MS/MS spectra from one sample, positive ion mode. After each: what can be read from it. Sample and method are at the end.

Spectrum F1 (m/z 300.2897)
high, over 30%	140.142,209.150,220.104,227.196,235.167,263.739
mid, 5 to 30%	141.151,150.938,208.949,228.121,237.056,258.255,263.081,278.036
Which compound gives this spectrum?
Tentative composition C18H38NO2+. It comes off at 2.9 min.

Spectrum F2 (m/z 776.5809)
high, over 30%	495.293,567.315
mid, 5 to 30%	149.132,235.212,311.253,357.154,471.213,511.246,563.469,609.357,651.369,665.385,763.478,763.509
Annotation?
Tentative composition C42H83NO9P+. Some main peaks are unassigned, so the spectrum may be mixed. It comes off at 9.8 min.

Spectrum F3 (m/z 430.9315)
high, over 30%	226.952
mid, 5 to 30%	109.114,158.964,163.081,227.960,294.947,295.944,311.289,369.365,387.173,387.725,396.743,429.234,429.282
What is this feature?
Likely inorganic or metal-containing ion. A better scan would help confirm this. It comes off at 10.3 min.

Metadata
Organism or sample type: Cyanobacteria
Mass spectrometer: maXis
Preparation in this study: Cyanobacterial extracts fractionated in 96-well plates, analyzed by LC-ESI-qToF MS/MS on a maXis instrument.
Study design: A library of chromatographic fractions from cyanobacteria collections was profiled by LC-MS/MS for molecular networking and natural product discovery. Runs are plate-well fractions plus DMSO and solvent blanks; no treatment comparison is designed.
Method: LC-ESI-qToF MS/MS, maXis
Data set: Cyanobacteria
MassIVE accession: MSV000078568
